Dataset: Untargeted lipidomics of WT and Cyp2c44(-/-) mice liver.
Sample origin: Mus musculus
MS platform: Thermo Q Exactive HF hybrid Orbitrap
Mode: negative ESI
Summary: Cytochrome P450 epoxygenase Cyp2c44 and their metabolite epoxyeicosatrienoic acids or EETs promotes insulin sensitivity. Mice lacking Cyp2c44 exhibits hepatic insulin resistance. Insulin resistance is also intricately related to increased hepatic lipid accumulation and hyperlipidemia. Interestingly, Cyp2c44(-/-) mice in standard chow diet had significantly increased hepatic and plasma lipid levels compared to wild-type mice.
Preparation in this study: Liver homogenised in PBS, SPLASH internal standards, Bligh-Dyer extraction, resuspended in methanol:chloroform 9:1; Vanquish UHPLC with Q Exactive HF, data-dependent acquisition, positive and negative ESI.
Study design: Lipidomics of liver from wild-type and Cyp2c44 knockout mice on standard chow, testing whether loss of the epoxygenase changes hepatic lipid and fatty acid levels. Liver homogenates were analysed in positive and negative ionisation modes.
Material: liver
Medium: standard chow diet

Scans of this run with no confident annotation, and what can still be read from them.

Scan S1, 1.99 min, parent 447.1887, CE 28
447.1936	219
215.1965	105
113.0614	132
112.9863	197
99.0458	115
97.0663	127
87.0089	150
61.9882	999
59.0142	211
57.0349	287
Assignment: Fragments with one fitting formula: 113.0614 C6H9O2-, 99.0458 C5H7O2-, 97.0663 C6H9O-, 87.0089 C3H3O3-, 59.0142 C2H3O2-, 57.0349 C3H5O-. Tentative formulas, best first: C21H27N4O7- (score 0.30, explains 65%). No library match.

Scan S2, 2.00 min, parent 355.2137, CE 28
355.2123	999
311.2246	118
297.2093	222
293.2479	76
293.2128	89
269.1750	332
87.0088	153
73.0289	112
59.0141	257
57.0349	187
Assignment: Tentative composition C19H31O6-. The spectrum may be mixed.
Peak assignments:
  57.0349 C3H5O-
  59.0141 C2H3O2-
  73.0289 C3H5O2-
  87.0088 C3H3O3-
  293.2128 C18H29O3-
  355.2123 C19H31O6- (precursor)

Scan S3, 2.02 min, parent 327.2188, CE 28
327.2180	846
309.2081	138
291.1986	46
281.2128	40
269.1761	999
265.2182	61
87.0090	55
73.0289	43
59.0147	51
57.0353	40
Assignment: C18H31O5-; most likely C18H32O5 as [M-H]-. No structure assigned.
Peak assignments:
  59.0147 C2H3O2-
  73.0289 C3H5O2-
  87.0090 C3H3O3-
  265.2182 C17H29O2-
  269.1761 C15H25O4-
  281.2128 C17H29O3-
  309.2081 C18H29O4-
  327.2180 C18H31O5- (precursor)
